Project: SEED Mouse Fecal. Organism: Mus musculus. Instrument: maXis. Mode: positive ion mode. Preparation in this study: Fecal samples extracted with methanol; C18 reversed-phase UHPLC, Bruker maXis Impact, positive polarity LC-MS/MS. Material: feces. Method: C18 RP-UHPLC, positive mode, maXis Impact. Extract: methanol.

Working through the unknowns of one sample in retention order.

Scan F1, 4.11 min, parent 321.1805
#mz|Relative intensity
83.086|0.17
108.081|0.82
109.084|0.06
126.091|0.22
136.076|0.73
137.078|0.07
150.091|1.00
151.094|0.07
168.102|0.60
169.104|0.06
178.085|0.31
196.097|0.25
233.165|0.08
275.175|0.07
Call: Tentative composition C17H25N2O4+. A better scan would help confirm this.
Peak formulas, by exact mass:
m/z 83.086 C6H11+
m/z 108.081 C7H10N+
m/z 126.091 C7H12NO+
m/z 136.076 C8H10NO+
m/z 150.091 C9H12NO+
m/z 168.102 C9H14NO2+
m/z 178.085 C10H12NO2+
m/z 196.097 C10H14NO3+
m/z 233.165 C14H21N2O+ loss of C3H4O3
m/z 275.175 C16H23N2O2+ loss of CH2O2

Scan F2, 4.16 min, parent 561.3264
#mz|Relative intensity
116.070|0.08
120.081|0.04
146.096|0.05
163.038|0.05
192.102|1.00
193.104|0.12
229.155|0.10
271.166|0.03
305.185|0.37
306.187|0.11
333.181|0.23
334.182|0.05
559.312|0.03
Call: Tentative composition C29H45N4O7+.
Peak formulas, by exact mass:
m/z 116.070 C5H10NO2+
m/z 146.096 C10H12N+
m/z 163.038 C9H7O3+
m/z 192.102 C11H14NO2+
m/z 229.155 C11H21N2O3+
m/z 333.181 C18H25N2O4+

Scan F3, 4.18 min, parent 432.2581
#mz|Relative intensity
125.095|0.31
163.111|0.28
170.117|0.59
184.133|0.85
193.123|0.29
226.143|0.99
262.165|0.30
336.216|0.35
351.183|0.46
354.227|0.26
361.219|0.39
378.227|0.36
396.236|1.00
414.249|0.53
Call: Precursor loses H2O to 414.249, 2 H2O to 396.236, 3 H2O to 378.227. Candidate ion formulas, none certain: C21H38NO8+ 0.86. If right, neutral C21H37NO8, [M+H]+. Under C21H38NO8+: peaks explained: 414.249 C21H36NO7+, 396.236 C21H34NO6+, 378.227 C21H32NO5+, 361.219 C18H33O7+, 354.227 C19H32NO5+, 351.183 C19H27O6+, 336.216 C19H30NO4+, 262.165 C12H24NO5+, 226.143 C12H20NO3+, 193.123 C12H17O2+, 184.133 C10H18NO2+, 170.117 C9H16NO2+, 163.111 C11H15O+, 125.095 C8H13O+. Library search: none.

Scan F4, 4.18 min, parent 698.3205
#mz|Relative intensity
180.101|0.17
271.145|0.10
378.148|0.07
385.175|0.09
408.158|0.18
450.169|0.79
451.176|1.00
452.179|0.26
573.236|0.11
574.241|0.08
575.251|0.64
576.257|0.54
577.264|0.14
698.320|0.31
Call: Tentative composition C35H48N5O8S+. A better scan would help confirm this.
Peak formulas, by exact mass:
m/z 180.101 C10H14NO2+
m/z 698.320 C35H48N5O8S+ precursor

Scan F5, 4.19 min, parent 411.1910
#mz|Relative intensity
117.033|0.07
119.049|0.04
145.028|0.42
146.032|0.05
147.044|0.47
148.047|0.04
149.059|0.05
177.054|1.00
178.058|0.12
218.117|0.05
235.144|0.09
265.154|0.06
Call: Likely COc1cc(C=CC(=O)NCCCCNC(=O)C=Cc2ccc(O)cc2)ccc1O (C23H26N2O5, [M+H]+). Likely class: Cinnamic acids and derivatives.
Candidates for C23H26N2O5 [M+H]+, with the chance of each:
COc1cc(C=CC(=O)NCCCCNC(=O)C=Cc2ccc(O)cc2)ccc1O, p=0.73
Coumaroyl feruloylputrescine, COc1cc(C=CC(=O)N(CCCCN)C(=O)C=Cc2ccc(O)cc2)ccc1O, p=0.04
not listed, p=0.23
Peak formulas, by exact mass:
m/z 117.033 C8H5O+
m/z 119.049 C8H7O+ (*C=Cc1ccc(O)cc1)
m/z 145.028 C9H5O2+
m/z 147.044 C9H7O2+ coumaroyl acylium
m/z 149.059 C9H9O2+
m/z 177.054 C10H9O3+ feruloyl acylium
m/z 218.117 C13H16NO2+ (*CCCCNC(=O)C=Cc1ccc(O)cc1)
m/z 235.144 C13H19N2O2+ (*NCCCCNC(=O)C=Cc1ccc(O)cc1)
m/z 265.154 C14H21N2O3+

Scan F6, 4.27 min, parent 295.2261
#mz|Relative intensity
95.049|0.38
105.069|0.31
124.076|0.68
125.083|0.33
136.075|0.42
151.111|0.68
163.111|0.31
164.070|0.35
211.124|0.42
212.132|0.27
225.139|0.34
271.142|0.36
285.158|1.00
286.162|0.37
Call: No confident formula. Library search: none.

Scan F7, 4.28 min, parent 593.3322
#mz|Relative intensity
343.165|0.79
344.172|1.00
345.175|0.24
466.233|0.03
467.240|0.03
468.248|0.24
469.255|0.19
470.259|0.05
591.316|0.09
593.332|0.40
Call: Ion C33H45N4O6+, likely [M+H]+ of C33H44N4O6; structure open.
Candidates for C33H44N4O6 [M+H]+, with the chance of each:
CCC1=C(C)C(=O)NC1CC1=NC(=Cc2[nH]c(CC3NC(=O)C(CC)C3C)c(C)c2CCC(=O)O)C(CCC(=O)O)=C1C (in silico), p=0.12
CCC=C(C)C(Cc1[nH]c(C=C2N=C(CC3NC(=O)C(C)=C3CC)C(C)=C2CCC(=O)O)c(CCC(=O)O)c1C)NC=O, p=0.04
not listed, p=0.84
Peak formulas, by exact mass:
m/z 344.172 C22H22N3O+
m/z 469.255 C28H37O6+
m/z 593.332 C33H45N4O6+ precursor

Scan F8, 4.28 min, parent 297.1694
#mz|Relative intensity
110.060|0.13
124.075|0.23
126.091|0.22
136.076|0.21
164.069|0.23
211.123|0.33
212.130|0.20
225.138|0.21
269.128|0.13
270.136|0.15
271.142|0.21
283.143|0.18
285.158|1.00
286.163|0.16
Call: Tentative composition C16H25O5+. A better scan would help confirm this. Much of the strong signal is not assigned to this ion.

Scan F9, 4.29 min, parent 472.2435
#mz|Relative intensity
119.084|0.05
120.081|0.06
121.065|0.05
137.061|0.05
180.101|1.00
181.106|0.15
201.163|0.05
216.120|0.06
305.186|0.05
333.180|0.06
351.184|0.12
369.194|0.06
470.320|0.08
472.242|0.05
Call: Candidate ion formulas, none certain: C23H39NO7P+ 0.14. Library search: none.

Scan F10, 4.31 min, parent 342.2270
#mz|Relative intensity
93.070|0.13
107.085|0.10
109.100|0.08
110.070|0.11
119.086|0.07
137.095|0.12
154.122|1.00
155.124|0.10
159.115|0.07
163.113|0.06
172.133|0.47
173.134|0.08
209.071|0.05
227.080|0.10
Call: Tentative composition C18H32NO5+.
Peak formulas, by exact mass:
m/z 93.070 C7H9+
m/z 107.085 C8H11+
m/z 109.100 C8H13+
m/z 119.086 C9H11+
m/z 137.095 C9H13O+
m/z 154.122 C9H16NO+
m/z 159.115 C12H15+
m/z 163.113 C11H15O+
m/z 172.133 C9H18NO2+

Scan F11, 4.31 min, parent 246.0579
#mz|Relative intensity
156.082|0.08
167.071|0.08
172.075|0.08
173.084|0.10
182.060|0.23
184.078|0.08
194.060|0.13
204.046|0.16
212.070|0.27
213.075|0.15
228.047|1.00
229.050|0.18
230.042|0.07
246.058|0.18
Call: Tentative composition C13H12NO2S+. A better scan would help confirm this.
Candidates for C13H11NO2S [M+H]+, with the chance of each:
2-(2-aminophenyl)sulfanylbenzoic acid, Nc1ccccc1Sc1ccccc1C(=O)O, p=0.10
2-methyl-10H-phenothiazine 5,5-dioxide, Cc1ccc2c(c1)Nc1ccccc1S2(=O)=O, p=0.03
O=C(O)c1cc2n(c1-c1ccccc1)CSC2, p=0.03
not listed, p=0.84
Peak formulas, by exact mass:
m/z 156.082 C11H10N+ loss of C2H2O2S
m/z 172.075 C11H10NO+ loss of C2H2OS
m/z 182.060 C12H8NO+ loss of CH4OS
m/z 194.060 C13H8NO+ loss of H4OS
m/z 204.046 C11H10NOS+ loss of C2H2O
m/z 212.070 C13H10NO2+ loss of H2S
m/z 228.047 C13H10NOS+ loss of H2O
m/z 246.058 C13H12NO2S+ precursor

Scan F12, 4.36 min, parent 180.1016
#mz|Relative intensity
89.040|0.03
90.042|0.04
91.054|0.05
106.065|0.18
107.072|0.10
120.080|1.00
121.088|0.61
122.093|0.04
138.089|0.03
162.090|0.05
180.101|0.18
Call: Ion C10H14NO2+, likely [M+H]+ of C10H13NO2; structure open. Likely class: Pyridines and derivatives.
Peak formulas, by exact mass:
m/z 91.054 C7H7+ loss of C3H7NO2
m/z 106.065 C7H8N+ loss of C3H6O2
m/z 120.080 C8H10N+ loss of C2H4O2
m/z 162.090 C10H12NO+ loss of H2O
m/z 180.101 C10H14NO2+ precursor

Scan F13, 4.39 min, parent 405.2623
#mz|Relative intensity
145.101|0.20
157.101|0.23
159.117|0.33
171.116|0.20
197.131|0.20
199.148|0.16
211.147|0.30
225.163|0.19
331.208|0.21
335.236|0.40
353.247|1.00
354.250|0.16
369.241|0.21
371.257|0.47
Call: Composition C24H37O5+; not identified further. A better scan would help confirm this.
Candidates, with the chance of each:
7beta-hydroxy-3,12-dioxo-5beta-cholan-24-oate, CC(CCC(=O)O)C1CCC2C3C(O)CC4CC(=O)CCC4(C)C3CC(=O)C12C as [M+H]+, p=0.11
CC(CCC(=O)O)C1CCC2C3C(=O)C(O)C4CC(O)CCC4(C)C3CC(O)C12C as [M+H-H2O]+, p=0.04
CC(CCC(=O)O)C1CCC2C3C(O)CC4CC(O)CCC4(C)C3C(=O)C(O)C12C as [M+H-H2O]+, p=0.04
not listed, p=0.81
Peak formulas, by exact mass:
m/z 145.101 C11H13+
m/z 157.101 C12H13+
m/z 159.117 C12H15+
m/z 171.116 C13H15+
m/z 197.131 C15H17+
m/z 199.148 C15H19+
m/z 211.147 C16H19+
m/z 225.163 C17H21+
m/z 369.241 C24H33O3+ loss of 2 H2O

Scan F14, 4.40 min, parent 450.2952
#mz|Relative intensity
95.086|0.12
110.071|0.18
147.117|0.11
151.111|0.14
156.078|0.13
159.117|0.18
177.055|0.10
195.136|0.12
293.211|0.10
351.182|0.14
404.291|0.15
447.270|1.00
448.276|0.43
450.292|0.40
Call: Tentative composition C24H40N3O5+. A better scan would help confirm this.

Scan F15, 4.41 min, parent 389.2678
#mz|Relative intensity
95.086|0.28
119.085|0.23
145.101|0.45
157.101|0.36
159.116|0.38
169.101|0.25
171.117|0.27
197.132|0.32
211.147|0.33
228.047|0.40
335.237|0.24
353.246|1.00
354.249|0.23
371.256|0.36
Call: Likely CC(CCC(=O)O)C1CCC2C3C(O)C(O)C4CC(O)CCC4(C)C3CC(O)C12C or a close isomer (C24H40O6, [M+H-2H2O]+).
Candidates, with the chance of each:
3beta,7alpha,12alpha-Trihydroxychol-5-en-24-oic Acid, CC(CCC(=O)O)C1CCC2C3C(O)C=C4CC(O)CCC4(C)C3CC(O)C12C as [M+H-H2O]+, p=0.11
CC(CCC(=O)O)C1CCC2C3C(O)C(O)C4CC(O)CCC4(C)C3CC(O)C12C as [M+H-2H2O]+, p=0.05
CC(CCC(=O)O)C1CCC2C3C(=O)C(O)C4CC(O)CCC4(C)C3CCC12C as [M+H-H2O]+, p=0.04
not listed, p=0.80
Peak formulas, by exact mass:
m/z 95.086 C7H11+
m/z 119.085 C9H11+
m/z 145.101 C11H13+
m/z 157.101 C12H13+
m/z 159.116 C12H15+
m/z 169.101 C13H13+
m/z 171.117 C13H15+
m/z 197.132 C15H17+
m/z 211.147 C16H19+
m/z 335.237 C24H31O+ loss of 3 H2O
m/z 353.246 C24H33O2+ loss of 2 H2O
m/z 371.256 C24H35O3+ loss of H2O

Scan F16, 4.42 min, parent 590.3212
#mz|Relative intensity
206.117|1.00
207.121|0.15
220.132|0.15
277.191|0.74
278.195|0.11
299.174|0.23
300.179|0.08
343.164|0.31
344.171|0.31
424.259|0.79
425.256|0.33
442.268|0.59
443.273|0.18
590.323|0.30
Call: Tentative composition C34H44N3O6+.
Candidates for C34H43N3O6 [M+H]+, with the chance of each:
O=C(CCc1ccc(O)cc1)NCCCCN(CCCNC(=O)CCc1ccc(O)cc1)C(=O)CCc1ccc(O)cc1 (in silico), p=0.14
not listed, p=0.86
Peak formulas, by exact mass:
m/z 206.117 C12H16NO2+
m/z 220.132 C13H18NO2+
m/z 425.256 C29H33N2O+
m/z 590.323 C34H44N3O6+ precursor

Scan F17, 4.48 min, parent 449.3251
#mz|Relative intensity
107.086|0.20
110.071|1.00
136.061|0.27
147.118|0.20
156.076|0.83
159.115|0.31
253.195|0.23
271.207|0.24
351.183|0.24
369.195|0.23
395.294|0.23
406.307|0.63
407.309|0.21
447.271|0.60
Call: Composition C27H45O5+; not identified further. Likely class: Steroids and steroid derivatives. A better scan would help confirm this.
Peak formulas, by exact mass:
m/z 107.086 C8H11+
m/z 159.115 C12H15+
m/z 271.207 C19H27O+
m/z 395.294 C27H39O2+ loss of 3 H2O

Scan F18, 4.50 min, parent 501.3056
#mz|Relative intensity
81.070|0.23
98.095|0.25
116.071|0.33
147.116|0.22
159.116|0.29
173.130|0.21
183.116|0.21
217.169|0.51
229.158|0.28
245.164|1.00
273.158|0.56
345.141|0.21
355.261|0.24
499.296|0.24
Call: Low-mass fragments fit 116.071 C5H10NO2+, 98.095 C6H12N+, 81.070 C6H9+. No confident formula. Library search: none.

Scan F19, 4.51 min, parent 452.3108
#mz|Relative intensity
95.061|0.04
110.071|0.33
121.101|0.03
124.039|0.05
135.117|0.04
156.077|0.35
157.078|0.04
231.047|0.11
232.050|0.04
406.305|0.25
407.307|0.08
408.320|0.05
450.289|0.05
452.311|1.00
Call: Ion C24H42N3O5+, likely [M+H]+ of C24H41N3O5; structure open. Likely class: Carboxylic acids and derivatives.
Candidates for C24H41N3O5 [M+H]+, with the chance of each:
O=C(O)CCCCCCCCCCCCCCCCC(=O)NC(Cc1cnc[nH]1)C(=O)O (in silico), p=0.12
O=C(CCCCCCCC1OC1CCCCCCCCO)NC(Cc1cnc[nH]1)C(=O)O (in silico), p=0.04
not listed, p=0.84
Peak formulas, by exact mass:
m/z 95.061 C5H7N2+
m/z 110.071 C5H8N3+
m/z 121.101 C9H13+
m/z 124.039 C6H6NO2+
m/z 135.117 C10H15+
m/z 156.077 C6H10N3O2+
m/z 406.305 C23H40N3O3+ loss of CH2O2
m/z 408.320 C23H42N3O3+ loss of CO2
m/z 452.311 C24H42N3O5+ precursor

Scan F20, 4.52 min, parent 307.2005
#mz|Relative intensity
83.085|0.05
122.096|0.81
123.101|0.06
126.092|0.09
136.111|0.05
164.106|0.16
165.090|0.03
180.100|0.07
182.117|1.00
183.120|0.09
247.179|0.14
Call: Tentative composition C17H27N2O3+.
Peak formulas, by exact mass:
m/z 83.085 C6H11+
m/z 122.096 C8H12N+
m/z 126.092 C7H12NO+
m/z 136.111 C9H14N+
m/z 164.106 C10H14NO+
m/z 180.100 C10H14NO2+
m/z 182.117 C10H16NO2+
m/z 247.179 C15H23N2O+ loss of C2H4O2

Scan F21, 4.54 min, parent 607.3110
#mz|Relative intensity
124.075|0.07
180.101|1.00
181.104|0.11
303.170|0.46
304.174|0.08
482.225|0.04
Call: Ion C33H43N4O7+, likely [M+H]+ of C33H42N4O7; structure open.
Peak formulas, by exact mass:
m/z 124.075 C7H10NO+
m/z 180.101 C10H14NO2+

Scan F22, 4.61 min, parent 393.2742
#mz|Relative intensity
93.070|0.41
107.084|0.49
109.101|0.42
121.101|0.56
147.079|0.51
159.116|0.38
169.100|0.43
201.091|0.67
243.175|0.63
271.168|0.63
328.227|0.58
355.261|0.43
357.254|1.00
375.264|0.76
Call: Precursor loses H2O to 375.264, 2 H2O to 357.254. Low-mass fragments fit 109.101 C8H13+. No confident formula. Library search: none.

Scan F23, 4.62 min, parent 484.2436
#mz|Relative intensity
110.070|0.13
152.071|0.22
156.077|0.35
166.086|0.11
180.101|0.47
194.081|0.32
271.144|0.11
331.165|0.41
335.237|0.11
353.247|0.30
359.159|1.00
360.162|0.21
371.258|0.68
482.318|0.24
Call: Ion C26H34N3O6+, likely [M+H]+ of C26H33N3O6; structure open. A better scan would help confirm this.
Peak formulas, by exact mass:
m/z 110.070 C5H8N3+
m/z 152.071 C8H10NO2+
m/z 156.077 C6H10N3O2+
m/z 166.086 C9H12NO2+
m/z 180.101 C10H14NO2+
m/z 194.081 C10H12NO3+
m/z 335.237 C24H31O+
m/z 353.247 C24H33O2+

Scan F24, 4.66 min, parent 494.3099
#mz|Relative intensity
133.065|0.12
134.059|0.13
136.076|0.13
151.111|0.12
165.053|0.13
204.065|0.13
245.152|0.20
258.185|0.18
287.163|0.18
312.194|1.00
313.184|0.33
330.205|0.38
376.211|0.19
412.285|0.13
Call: Ion C27H44NO7+, likely [M+H]+ of C27H43NO7; structure open. A better scan would help confirm this.
Peak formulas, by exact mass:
m/z 133.065 C9H9O+
m/z 134.059 C8H8NO+
m/z 136.076 C8H10NO+
m/z 151.111 C10H15O+
m/z 165.053 C9H9O3+
m/z 204.065 C11H10NO3+
m/z 245.152 C16H21O2+
m/z 258.185 C17H24NO+
m/z 287.163 C18H23O3+
m/z 330.205 C20H28NO3+
m/z 376.211 C21H30NO5+
m/z 412.285 C26H38NO3+ loss of CH6O4

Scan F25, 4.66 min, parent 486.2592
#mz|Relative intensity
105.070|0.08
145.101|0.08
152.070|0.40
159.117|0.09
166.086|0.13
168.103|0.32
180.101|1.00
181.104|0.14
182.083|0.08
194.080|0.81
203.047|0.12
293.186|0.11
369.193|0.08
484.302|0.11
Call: Ion C26H36N3O6+, likely [M+H]+ of C26H35N3O6; structure open.
Candidates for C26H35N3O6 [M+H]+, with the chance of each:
CCC1C(=O)NC(Cc2[nH]c(Cc3[nH]c(C=O)c(C)c3CCC(=O)O)c(CCC(=O)O)c2C)C1C (in silico), p=0.12
not listed, p=0.88
Peak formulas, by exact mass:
m/z 105.070 C8H9+
m/z 145.101 C11H13+
m/z 152.070 C8H10NO2+
m/z 159.117 C12H15+
m/z 166.086 C9H12NO2+
m/z 168.103 C9H14NO2+
m/z 180.101 C10H14NO2+
m/z 194.080 C10H12NO3+
m/z 369.193 C25H25N2O+

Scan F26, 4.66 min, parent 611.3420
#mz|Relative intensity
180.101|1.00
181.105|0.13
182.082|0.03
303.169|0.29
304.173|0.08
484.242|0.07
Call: Ion C33H47N4O7+, likely [M+H]+ of C33H46N4O7; structure open.
Peak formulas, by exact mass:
m/z 180.101 C10H14NO2+

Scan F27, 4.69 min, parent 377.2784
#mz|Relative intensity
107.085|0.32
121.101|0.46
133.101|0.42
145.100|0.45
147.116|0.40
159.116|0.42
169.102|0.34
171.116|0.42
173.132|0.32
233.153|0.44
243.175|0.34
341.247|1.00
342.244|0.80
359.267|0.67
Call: Tentative composition C22H37N2O3+. A better scan would help confirm this.
Peak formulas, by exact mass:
m/z 107.085 C8H11+
m/z 121.101 C9H13+
m/z 133.101 C10H13+
m/z 145.100 C11H13+
m/z 147.116 C11H15+
m/z 159.116 C12H15+
m/z 169.102 C13H13+
m/z 171.116 C13H15+
m/z 173.132 C13H17+
m/z 233.153 C15H21O2+
m/z 243.175 C17H23O+
m/z 342.244 C22H32NO2+ loss of H2O + NH3
m/z 359.267 C22H35N2O2+ loss of H2O

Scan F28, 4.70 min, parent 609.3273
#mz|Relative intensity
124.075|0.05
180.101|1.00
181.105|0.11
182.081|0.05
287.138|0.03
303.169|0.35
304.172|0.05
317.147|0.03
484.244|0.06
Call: Ion C33H45N4O7+, likely [M+H]+ of C33H44N4O7; structure open. Likely class: Tetrapyrroles and derivatives.
Candidates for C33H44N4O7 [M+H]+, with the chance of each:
CCC1=C(C)C(Cc2[nH]c(Cc3[nH]c(CC4NC(=O)C(C)=C4CCO)c(C)c3CCC(=O)O)c(CCC(=O)O)c2C)NC1=O, p=0.30
CC=C1C(=O)NC(Cc2[nH]c(Cc3[nH]c(=CC4NC(=O)C(C)C4CC)c(=CO)c3CCC(=O)O)c(CCC(=O)O)c2C)C1C, p=0.04
CCC1C(=O)NC(Cc2[nH]c(Cc3[nH]c(C=C4NC(=O)C(C)C4CC)c(C)c3CCC(=O)O)c(CCC(=O)O)c2C)C1=CO, p=0.04
not listed, p=0.62
Peak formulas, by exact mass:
m/z 124.075 C7H10NO+
m/z 180.101 C10H14NO2+
m/z 182.081 C9H12NO3+
m/z 303.169 C17H23N2O3+

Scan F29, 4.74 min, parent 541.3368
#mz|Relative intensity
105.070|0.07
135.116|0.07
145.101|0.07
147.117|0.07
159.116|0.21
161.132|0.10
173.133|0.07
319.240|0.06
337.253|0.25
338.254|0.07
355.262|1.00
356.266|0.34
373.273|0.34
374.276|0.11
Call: Ion C29H49O9+, likely [M+H]+ of C29H48O9; structure open. Much of the strong signal is not assigned to this ion.
